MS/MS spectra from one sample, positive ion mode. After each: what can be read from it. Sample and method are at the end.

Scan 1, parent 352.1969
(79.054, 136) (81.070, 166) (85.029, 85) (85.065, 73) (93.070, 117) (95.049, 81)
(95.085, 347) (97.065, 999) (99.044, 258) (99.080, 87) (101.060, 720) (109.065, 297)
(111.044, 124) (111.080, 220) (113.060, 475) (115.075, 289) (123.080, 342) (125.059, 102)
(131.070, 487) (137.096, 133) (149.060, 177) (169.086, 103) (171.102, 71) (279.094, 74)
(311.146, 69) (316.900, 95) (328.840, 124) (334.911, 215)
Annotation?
Likely formula C15H26O8 ([M+NH4]+, ion C15H30NO8+). Retention time: 264 s.
Peak formulas, by exact mass: 171.102: C9H15O3+ (C6H15NO5 lost); 169.086: C9H13O3+ (C6H17NO5 lost); 149.060: C9H9O2+; 131.070: C6H11O3+; 125.059: C7H9O2+; 115.075: C6H11O2+; 113.060: C6H9O2+; 111.080: C7H11O+; 111.044: C6H7O2+; 109.065: C7H9O+; 101.060: C5H9O2+; 99.080: C6H11O+; 99.044: C5H7O2+; 97.065: C6H9O+; 95.085: C7H11+; 95.049: C6H7O+; 93.070: C7H9+; 85.065: C5H9O+; 85.029: C4H5O2+; 81.070: C6H9+; 79.054: C6H7+

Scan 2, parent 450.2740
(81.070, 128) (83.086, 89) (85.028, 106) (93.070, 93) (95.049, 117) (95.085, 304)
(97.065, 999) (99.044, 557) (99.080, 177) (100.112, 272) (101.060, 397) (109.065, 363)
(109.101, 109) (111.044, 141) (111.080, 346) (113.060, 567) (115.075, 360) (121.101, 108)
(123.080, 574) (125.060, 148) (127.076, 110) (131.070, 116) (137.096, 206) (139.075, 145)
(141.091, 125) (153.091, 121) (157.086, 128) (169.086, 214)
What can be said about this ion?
Small ions: 169.086 C9H13O3+, 157.086 C8H13O3+, 139.075 C8H11O2+, 131.070 C6H11O3+, 127.076 C7H11O2+, 125.060 C7H9O2+, 115.075 C6H11O2+, 113.060 C6H9O2+, 111.080 C7H11O+, 111.044 C6H7O2+, 109.101 C8H13+, 109.065 C7H9O+, 101.060 C5H9O2+, 100.112 C6H14N+, 99.080 C6H11O+, 99.044 C5H7O2+, 97.065 C6H9O+, 95.085 C7H11+, 95.049 C6H7O+, 93.070 C7H9+, 85.028 C4H5O2+, 83.086 C6H11+, 81.070 C6H9+. Retention time: 267 s.

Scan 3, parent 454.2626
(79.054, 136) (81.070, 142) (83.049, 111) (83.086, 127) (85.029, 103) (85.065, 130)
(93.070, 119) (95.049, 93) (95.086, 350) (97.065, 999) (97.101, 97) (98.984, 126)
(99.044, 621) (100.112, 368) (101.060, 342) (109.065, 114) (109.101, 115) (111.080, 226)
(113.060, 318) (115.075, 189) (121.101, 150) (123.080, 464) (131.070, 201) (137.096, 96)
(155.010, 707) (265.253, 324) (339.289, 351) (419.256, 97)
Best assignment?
Best ion formula, uncertain: C20H40NO10+. This scan alone may not settle the call. Retention time: 265 s.
Peak formulas, by exact mass: 265.253: C18H33O+ (C2H7NO9 lost); 131.070: C6H11O3+; 115.075: C6H11O2+; 113.060: C6H9O2+; 111.080: C7H11O+; 109.101: C8H13+; 109.065: C7H9O+; 101.060: C5H9O2+; 99.044: C5H7O2+; 97.101: C7H13+; 97.065: C6H9O+; 95.086: C7H11+; 95.049: C6H7O+; 93.070: C7H9+; 85.065: C5H9O+; 85.029: C4H5O2+; 83.086: C6H11+; 83.049: C5H7O+; 81.070: C6H9+; 79.054: C6H7+

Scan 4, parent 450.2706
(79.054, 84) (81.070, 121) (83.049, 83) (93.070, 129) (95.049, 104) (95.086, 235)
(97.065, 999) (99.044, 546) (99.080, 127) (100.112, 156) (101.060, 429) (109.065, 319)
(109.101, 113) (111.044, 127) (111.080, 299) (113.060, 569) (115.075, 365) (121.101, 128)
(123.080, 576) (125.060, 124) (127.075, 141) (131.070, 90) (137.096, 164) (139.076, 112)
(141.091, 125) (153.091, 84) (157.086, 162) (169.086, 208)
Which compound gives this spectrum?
Likely formula C21H36O9 ([M+NH4]+, ion C21H40NO9+). This scan alone may not settle the call. Retention time: 261 s.
Peak formulas, by exact mass: 169.086: C9H13O3+; 157.086: C8H13O3+; 153.091: C9H13O2+; 141.091: C8H13O2+; 139.076: C8H11O2+; 131.070: C6H11O3+; 127.075: C7H11O2+; 125.060: C7H9O2+; 115.075: C6H11O2+; 113.060: C6H9O2+; 111.080: C7H11O+; 111.044: C6H7O2+; 109.101: C8H13+; 109.065: C7H9O+; 101.060: C5H9O2+; 99.080: C6H11O+; 99.044: C5H7O2+; 97.065: C6H9O+; 95.086: C7H11+; 95.049: C6H7O+; 93.070: C7H9+; 83.049: C5H7O+; 81.070: C6H9+; 79.054: C6H7+

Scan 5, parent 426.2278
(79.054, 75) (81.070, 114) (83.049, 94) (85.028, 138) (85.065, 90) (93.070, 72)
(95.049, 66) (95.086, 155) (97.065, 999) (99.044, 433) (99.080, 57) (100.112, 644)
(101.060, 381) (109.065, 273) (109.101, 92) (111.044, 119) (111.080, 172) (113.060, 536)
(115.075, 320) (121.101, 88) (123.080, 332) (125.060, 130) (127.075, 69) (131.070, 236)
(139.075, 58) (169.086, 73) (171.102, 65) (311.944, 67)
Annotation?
Ranked ion formulas (unconfirmed): C25H32NO5+ (score 0.89, explains 100%). Under C25H32NO5+: peaks explained: 171.102 C9H15O3+, 169.086 C9H13O3+, 139.075 C8H11O2+, 131.070 C6H11O3+, 127.075 C7H11O2+, 125.060 C7H9O2+, 115.075 C6H11O2+, 113.060 C6H9O2+, 111.080 C7H11O+, 111.044 C6H7O2+, 109.101 C8H13+, 109.065 C7H9O+, 101.060 C5H9O2+, 100.112 C6H14N+, 99.080 C6H11O+, 99.044 C5H7O2+, 97.065 C6H9O+, 95.086 C7H11+, 95.049 C6H7O+, 93.070 C7H9+, 85.065 C5H9O+, 85.028 C4H5O2+, 83.049 C5H7O+, 81.070 C6H9+, 79.054 C6H7+. Retention time: 268 s.

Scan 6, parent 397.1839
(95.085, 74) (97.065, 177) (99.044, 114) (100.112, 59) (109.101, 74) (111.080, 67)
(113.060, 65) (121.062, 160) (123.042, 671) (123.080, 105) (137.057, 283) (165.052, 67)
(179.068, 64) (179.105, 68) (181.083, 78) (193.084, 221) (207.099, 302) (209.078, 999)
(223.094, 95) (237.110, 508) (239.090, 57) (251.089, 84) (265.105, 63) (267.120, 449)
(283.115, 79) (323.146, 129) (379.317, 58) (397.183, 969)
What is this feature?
Likely formula C18H30O8 ([M+Na]+, ion C18H30NaO8+). Retention time: 266 s.
Peak formulas, by exact mass: 397.183: C18H30NaO8+ (precursor); 323.146: C15H24NaO6+ (C3H6O2 lost); 283.115: C12H20NaO6+ (C6H10O2 lost); 267.120: C12H20NaO5+ (C6H10O3 lost); 265.105: C12H18NaO5+ (C6H12O3 lost); 251.089: C11H16NaO5+ (C7H14O3 lost); 239.090: C10H16NaO5+ (C8H14O3 lost); 237.110: C11H18NaO4+ (C7H12O4 lost); 223.094: C10H16NaO4+ (C8H14O4 lost); 209.078: C9H14NaO4+ (C9H16O4 lost); 207.099: C10H16NaO3+ (C8H14O5 lost); 193.084: C9H14NaO3+; 181.083: C8H14NaO3+; 179.105: C9H16NaO2+; 179.068: C8H12NaO3+; 165.052: C7H10NaO3+; 137.057: C6H10NaO2+; 121.062: C6H10NaO+; 113.060: C6H9O2+; 111.080: C7H11O+; 109.101: C8H13+; 99.044: C5H7O2+; 97.065: C6H9O+; 95.085: C7H11+

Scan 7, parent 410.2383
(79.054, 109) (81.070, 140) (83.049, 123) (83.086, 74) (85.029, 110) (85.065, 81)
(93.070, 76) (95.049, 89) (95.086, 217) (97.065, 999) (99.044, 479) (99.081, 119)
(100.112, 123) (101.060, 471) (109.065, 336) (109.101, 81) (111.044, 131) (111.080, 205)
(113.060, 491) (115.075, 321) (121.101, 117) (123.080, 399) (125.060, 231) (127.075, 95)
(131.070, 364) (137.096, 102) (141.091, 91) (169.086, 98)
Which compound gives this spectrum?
Likely formula C18H32O9 ([M+NH4]+, ion C18H36NO9+). Retention time: 264 s.
Peak formulas, by exact mass: 169.086: C9H13O3+; 141.091: C8H13O2+; 131.070: C6H11O3+; 127.075: C7H11O2+; 125.060: C7H9O2+; 115.075: C6H11O2+; 113.060: C6H9O2+; 111.080: C7H11O+; 111.044: C6H7O2+; 109.101: C8H13+; 109.065: C7H9O+; 101.060: C5H9O2+; 99.081: C6H11O+; 99.044: C5H7O2+; 97.065: C6H9O+; 95.086: C7H11+; 95.049: C6H7O+; 93.070: C7H9+; 85.065: C5H9O+; 85.029: C4H5O2+; 83.086: C6H11+; 83.049: C5H7O+; 81.070: C6H9+; 79.054: C6H7+

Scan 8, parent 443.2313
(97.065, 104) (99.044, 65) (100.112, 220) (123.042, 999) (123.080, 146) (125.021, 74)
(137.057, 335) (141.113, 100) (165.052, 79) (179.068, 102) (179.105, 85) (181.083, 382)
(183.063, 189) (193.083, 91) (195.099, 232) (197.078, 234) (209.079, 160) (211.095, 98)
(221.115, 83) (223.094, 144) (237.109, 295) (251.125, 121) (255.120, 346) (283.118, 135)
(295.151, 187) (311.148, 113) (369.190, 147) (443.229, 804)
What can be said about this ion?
Small ions: 141.113 C6H13N4+, 100.112 C6H14N+, 99.044 C5H7O2+, 97.065 C6H9O+. Retention time: 263 s.

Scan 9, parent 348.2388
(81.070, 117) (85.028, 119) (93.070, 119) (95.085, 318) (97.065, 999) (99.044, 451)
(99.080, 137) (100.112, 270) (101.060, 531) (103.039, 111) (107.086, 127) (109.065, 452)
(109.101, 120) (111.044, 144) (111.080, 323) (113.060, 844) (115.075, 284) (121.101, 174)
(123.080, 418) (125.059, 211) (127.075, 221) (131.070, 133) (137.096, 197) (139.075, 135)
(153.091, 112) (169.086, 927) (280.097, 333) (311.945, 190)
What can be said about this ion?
Ranked ion formulas (unconfirmed): C17H34NO6+ (score 0.43, explains 91%). Small ions: 131.070 C6H11O3+, 127.075 C7H11O2+, 125.059 C7H9O2+, 115.075 C6H11O2+, 113.060 C6H9O2+, 111.080 C7H11O+, 111.044 C6H7O2+, 109.101 C8H13+, 109.065 C7H9O+, 107.086 C8H11+, 103.039 C4H7O3+, 101.060 C5H9O2+, 100.112 C6H14N+, 99.080 C6H11O+, 99.044 C5H7O2+, 97.065 C6H9O+, 95.085 C7H11+, 93.070 C7H9+, 85.028 C4H5O2+, 81.070 C6H9+. Retention time: 267 s.

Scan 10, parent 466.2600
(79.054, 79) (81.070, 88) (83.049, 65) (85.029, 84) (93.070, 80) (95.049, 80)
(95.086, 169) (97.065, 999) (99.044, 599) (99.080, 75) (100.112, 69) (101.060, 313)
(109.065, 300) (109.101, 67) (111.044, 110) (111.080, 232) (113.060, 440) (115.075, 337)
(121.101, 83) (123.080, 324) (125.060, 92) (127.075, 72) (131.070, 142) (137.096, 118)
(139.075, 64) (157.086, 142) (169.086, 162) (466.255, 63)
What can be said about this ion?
Ranked ion formulas (unconfirmed): C28H36NO5+ (score 0.34, explains 100%). Small ions: 157.086 C8H13O3+, 139.075 C8H11O2+, 131.070 C6H11O3+, 127.075 C7H11O2+, 125.060 C7H9O2+, 115.075 C6H11O2+, 113.060 C6H9O2+, 111.080 C7H11O+, 111.044 C6H7O2+, 109.101 C8H13+, 109.065 C7H9O+, 101.060 C5H9O2+, 100.112 C6H14N+, 99.080 C6H11O+, 99.044 C5H7O2+, 97.065 C6H9O+, 95.086 C7H11+, 95.049 C6H7O+, 93.070 C7H9+, 85.029 C4H5O2+, 83.049 C5H7O+, 81.070 C6H9+, 79.054 C6H7+. Retention time: 266 s.

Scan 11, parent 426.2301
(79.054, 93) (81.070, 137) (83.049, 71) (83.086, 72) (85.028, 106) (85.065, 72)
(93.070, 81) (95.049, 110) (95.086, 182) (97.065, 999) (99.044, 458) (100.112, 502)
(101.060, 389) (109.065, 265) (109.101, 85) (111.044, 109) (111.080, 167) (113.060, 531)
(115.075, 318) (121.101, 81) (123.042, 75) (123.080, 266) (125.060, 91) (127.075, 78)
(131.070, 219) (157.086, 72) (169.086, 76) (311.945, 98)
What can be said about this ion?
Ranked ion formulas (unconfirmed): C22H36NO5S+ (score 0.46, explains 97%). Small ions: 157.086 C8H13O3+, 131.070 C6H11O3+, 127.075 C7H11O2+, 125.060 C7H9O2+, 115.075 C6H11O2+, 113.060 C6H9O2+, 111.080 C7H11O+, 109.101 C8H13+, 109.065 C7H9O+, 101.060 C5H9O2+, 100.112 C6H14N+, 99.044 C5H7O2+, 97.065 C6H9O+, 95.086 C7H11+, 95.049 C6H7O+, 93.070 C7H9+, 85.065 C5H9O+, 85.028 C4H5O2+, 83.086 C6H11+, 83.049 C5H7O+, 81.070 C6H9+, 79.054 C6H7+. Retention time: 264 s.

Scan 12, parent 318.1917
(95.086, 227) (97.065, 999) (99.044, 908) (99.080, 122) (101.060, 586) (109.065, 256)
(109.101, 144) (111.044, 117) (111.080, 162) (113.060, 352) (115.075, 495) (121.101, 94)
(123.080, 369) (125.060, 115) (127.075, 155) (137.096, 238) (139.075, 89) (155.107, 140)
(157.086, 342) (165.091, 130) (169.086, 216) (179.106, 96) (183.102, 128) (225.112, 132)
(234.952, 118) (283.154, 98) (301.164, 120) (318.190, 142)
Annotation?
Likely formula C15H24O6 ([M+NH4]+, ion C15H28NO6+). Retention time: 266 s.
Peak formulas, by exact mass: 318.190: C15H28NO6+ (precursor); 301.164: C15H25O6+ (NH3 lost); 283.154: C15H23O5+ (H2O + NH3 lost); 225.112: C12H17O4+ (C3H11NO2 lost); 183.102: C10H15O3+ (C5H13NO3 lost); 169.086: C9H13O3+ (C6H15NO3 lost); 165.091: C10H13O2+ (C5H15NO4 lost); 157.086: C8H13O3+ (C7H15NO3 lost); 155.107: C9H15O2+ (C6H13NO4 lost); 139.075: C8H11O2+ (C7H17NO4 lost); 127.075: C7H11O2+ (C8H17NO4 lost); 125.060: C7H9O2+ (C8H19NO4 lost); 115.075: C6H11O2+; 113.060: C6H9O2+; 111.080: C7H11O+; 111.044: C6H7O2+; 109.101: C8H13+; 109.065: C7H9O+; 101.060: C5H9O2+; 99.080: C6H11O+; 99.044: C5H7O2+; 97.065: C6H9O+; 95.086: C7H11+
Possible structures for C15H24O6 [M+NH4]+ (probability): CC=COC1C(C2COC(C)(C)O2)OC2OC(C)(C)OC21, p=0.10; not listed, p=0.90

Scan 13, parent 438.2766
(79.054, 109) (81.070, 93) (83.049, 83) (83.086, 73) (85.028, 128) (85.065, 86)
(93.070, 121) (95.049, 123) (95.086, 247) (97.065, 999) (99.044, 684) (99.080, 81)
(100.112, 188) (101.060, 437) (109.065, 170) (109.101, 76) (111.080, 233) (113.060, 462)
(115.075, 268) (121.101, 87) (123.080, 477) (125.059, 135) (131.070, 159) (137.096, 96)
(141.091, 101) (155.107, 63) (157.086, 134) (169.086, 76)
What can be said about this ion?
Ranked ion formulas (unconfirmed): C24H41NO4P+ (score 0.83, explains 100%). Top candidate: [M+H]+ of C24H40NO4P. Under C24H41NO4P+: peaks explained: 111.080 C7H11O+, 109.101 C8H13+, 109.065 C7H9O+, 100.112 C6H14N+, 99.080 C6H11O+, 97.065 C6H9O+, 95.086 C7H11+, 95.049 C6H7O+, 93.070 C7H9+, 85.065 C5H9O+, 83.086 C6H11+, 83.049 C5H7O+, 81.070 C6H9+, 79.054 C6H7+. Retention time: 265 s.

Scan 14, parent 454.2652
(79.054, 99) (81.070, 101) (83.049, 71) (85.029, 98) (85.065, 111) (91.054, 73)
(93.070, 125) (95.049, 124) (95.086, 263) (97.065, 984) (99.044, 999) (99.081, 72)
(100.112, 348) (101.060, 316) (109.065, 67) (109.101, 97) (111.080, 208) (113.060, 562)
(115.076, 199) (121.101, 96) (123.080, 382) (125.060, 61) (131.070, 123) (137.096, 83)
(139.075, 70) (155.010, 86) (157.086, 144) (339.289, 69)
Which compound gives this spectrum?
Best ion formula, uncertain: C20H40NO10+. Retention time: 268 s.
Peak formulas, by exact mass: 157.086: C8H13O3+; 139.075: C8H11O2+; 131.070: C6H11O3+; 125.060: C7H9O2+; 115.076: C6H11O2+; 113.060: C6H9O2+; 111.080: C7H11O+; 109.101: C8H13+; 109.065: C7H9O+; 101.060: C5H9O2+; 99.081: C6H11O+; 99.044: C5H7O2+; 97.065: C6H9O+; 95.086: C7H11+; 95.049: C6H7O+; 93.070: C7H9+; 91.054: C7H7+; 85.065: C5H9O+; 85.029: C4H5O2+; 83.049: C5H7O+; 81.070: C6H9+; 79.054: C6H7+

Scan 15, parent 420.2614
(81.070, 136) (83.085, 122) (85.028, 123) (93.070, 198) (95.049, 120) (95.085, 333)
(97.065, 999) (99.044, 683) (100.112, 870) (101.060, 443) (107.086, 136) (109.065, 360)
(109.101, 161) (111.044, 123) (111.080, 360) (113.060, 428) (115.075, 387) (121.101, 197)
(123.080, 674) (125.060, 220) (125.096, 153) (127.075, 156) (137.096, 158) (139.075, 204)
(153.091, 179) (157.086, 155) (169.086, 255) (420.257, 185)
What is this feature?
Small ions: 157.086 C8H13O3+, 127.075 C7H11O2+, 125.096 C8H13O+, 125.060 C7H9O2+, 115.075 C6H11O2+, 113.060 C6H9O2+, 111.080 C7H11O+, 111.044 C6H7O2+, 109.101 C8H13+, 109.065 C7H9O+, 107.086 C8H11+, 101.060 C5H9O2+, 100.112 C6H14N+, 99.044 C5H7O2+, 97.065 C6H9O+, 95.085 C7H11+, 95.049 C6H7O+, 93.070 C7H9+, 85.028 C4H5O2+, 83.085 C6H11+, 81.070 C6H9+. Retention time: 265 s.

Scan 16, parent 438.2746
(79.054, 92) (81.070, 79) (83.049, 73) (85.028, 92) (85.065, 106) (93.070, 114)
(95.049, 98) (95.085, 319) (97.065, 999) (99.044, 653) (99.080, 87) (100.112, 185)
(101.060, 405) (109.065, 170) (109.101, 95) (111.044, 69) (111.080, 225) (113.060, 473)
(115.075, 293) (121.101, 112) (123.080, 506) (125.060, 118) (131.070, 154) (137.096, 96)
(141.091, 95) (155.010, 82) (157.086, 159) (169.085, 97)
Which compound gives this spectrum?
Ranked ion formulas (unconfirmed): C26H36N3O3+ (score 0.36, explains 100%). Small ions: 157.086 C8H13O3+, 141.091 C8H13O2+, 131.070 C6H11O3+, 125.060 C7H9O2+, 115.075 C6H11O2+, 113.060 C6H9O2+, 111.080 C7H11O+, 111.044 C6H7O2+, 109.101 C8H13+, 109.065 C7H9O+, 101.060 C5H9O2+, 100.112 C6H14N+, 99.080 C6H11O+, 99.044 C5H7O2+, 97.065 C6H9O+, 95.085 C7H11+, 95.049 C6H7O+, 93.070 C7H9+, 85.065 C5H9O+, 85.028 C4H5O2+, 83.049 C5H7O+, 81.070 C6H9+, 79.054 C6H7+. Retention time: 264 s.

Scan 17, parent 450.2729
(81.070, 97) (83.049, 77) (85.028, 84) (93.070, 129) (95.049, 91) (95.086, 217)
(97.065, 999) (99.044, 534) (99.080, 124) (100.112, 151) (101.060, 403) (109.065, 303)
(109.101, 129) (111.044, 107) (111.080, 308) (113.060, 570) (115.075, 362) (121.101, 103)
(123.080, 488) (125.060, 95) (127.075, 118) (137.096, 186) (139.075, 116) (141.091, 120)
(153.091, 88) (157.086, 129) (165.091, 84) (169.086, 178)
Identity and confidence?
Ranked ion formulas (unconfirmed): C25H37N3NaO3+ (score 0.08, explains 100%). Small ions: 169.086 C9H13O3+, 157.086 C8H13O3+, 153.091 C9H13O2+, 141.091 C8H13O2+, 127.075 C7H11O2+, 125.060 C7H9O2+, 115.075 C6H11O2+, 113.060 C6H9O2+, 111.080 C7H11O+, 111.044 C6H7O2+, 109.101 C8H13+, 109.065 C7H9O+, 101.060 C5H9O2+, 100.112 C6H14N+, 99.080 C6H11O+, 99.044 C5H7O2+, 97.065 C6H9O+, 95.086 C7H11+, 95.049 C6H7O+, 93.070 C7H9+, 85.028 C4H5O2+, 83.049 C5H7O+, 81.070 C6H9+. Retention time: 262 s.

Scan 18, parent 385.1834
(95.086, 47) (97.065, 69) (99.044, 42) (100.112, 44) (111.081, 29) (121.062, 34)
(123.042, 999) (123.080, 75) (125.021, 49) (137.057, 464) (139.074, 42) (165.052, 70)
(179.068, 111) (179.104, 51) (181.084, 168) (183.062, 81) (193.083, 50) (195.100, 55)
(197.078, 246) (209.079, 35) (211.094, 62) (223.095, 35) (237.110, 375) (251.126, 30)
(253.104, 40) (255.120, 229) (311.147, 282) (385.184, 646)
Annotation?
Best ion formula, uncertain: C17H30NaO8+. Retention time: 267 s.
Peak formulas, by exact mass: 385.184: C17H30NaO8+ (precursor); 311.147: C14H24NaO6+ (C3H6O2 lost); 255.120: C11H20NaO5+ (C6H10O3 lost); 253.104: C11H18NaO5+ (C6H12O3 lost); 237.110: C11H18NaO4+ (C6H12O4 lost); 211.094: C9H16NaO4+ (C8H14O4 lost); 197.078: C8H14NaO4+ (C9H16O4 lost); 195.100: C9H16NaO3+ (C8H14O5 lost); 193.083: C9H14NaO3+ (C8H16O5 lost); 183.062: C7H12NaO4+; 181.084: C8H14NaO3+; 179.104: C9H16NaO2+; 179.068: C8H12NaO3+; 165.052: C7H10NaO3+; 137.057: C6H10NaO2+; 125.021: C4H6NaO3+; 99.044: C5H7O2+; 97.065: C6H9O+; 95.086: C7H11+

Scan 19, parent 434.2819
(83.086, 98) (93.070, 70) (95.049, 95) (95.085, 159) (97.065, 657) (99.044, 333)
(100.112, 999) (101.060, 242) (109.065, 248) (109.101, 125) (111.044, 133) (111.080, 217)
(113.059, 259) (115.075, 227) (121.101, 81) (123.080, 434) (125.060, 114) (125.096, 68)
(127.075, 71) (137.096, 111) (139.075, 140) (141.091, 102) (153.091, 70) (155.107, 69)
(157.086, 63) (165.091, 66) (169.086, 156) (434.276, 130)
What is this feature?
Ranked ion formulas (unconfirmed): C25H41NO3P+ (score 0.27, explains 100%). Small ions: 157.086 C8H13O3+, 155.107 C9H15O2+, 153.091 C9H13O2+, 141.091 C8H13O2+, 127.075 C7H11O2+, 125.096 C8H13O+, 125.060 C7H9O2+, 115.075 C6H11O2+, 113.059 C6H9O2+, 111.080 C7H11O+, 111.044 C6H7O2+, 109.101 C8H13+, 109.065 C7H9O+, 101.060 C5H9O2+, 100.112 C6H14N+, 99.044 C5H7O2+, 97.065 C6H9O+, 95.085 C7H11+, 95.049 C6H7O+, 93.070 C7H9+, 83.086 C6H11+. Retention time: 264 s.

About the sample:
Mass spectrometer: Q Exactive
Method: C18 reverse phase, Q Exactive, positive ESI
Run type: pooled QC
Study: Lab ETNP 2017 and 2018
Accession: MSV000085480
